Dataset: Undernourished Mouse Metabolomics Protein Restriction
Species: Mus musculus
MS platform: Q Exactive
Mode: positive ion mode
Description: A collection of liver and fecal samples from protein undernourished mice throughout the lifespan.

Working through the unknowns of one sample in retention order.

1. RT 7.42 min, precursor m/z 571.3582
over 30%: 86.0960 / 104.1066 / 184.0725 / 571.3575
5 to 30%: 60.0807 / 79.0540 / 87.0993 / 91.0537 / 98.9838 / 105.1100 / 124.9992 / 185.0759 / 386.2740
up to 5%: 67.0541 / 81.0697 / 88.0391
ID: A weak lead: LPC 22:5, C30H52NO7P, [M+H]+. What was isolated is the M+1 isotope of that ion. Estimated probability 0.69.

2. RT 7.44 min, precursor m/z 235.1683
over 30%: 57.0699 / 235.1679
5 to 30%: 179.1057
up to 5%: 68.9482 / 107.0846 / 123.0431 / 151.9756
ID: [M+H]+ of C15H22O2, probably 3,5-Ditert-butyl-4-hydroxybenzaldehyde, CC(C)(C)c1cc(C=O)cc(C(C)(C)C)c1O. Estimated probability 0.88.
Possible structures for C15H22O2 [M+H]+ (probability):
- 3,5-Ditert-butyl-4-hydroxybenzaldehyde, CC(C)(C)c1cc(C=O)cc(C(C)(C)C)c1O, p=88%
- 3,5-Di-tert-butylsalicylaldehyde, CC(C)(C)c1cc(C=O)c(O)c(C(C)(C)C)c1, p=6%
- other, p=6%
Fragment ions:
- 235.1679 C15H23O2+ precursor
- 179.1057 C11H15O2+ (piece *c1cc(C=O)cc(C(C)(C)C)c1O)
- 123.0431 C7H7O2+
- 107.0846 C8H11+
- 57.0699 C4H9+ (piece *C(C)(C)C)

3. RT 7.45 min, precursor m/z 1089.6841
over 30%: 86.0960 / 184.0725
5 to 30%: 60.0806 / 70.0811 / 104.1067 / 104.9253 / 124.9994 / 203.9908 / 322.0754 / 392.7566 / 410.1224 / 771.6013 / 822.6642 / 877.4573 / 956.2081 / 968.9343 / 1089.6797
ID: By mass alone: 104.1067 C5H14NO+, 86.0960 C5H12N+, 60.0806 C3H10N+. Commonly read as 104.1067 (choline), though other structures fit.
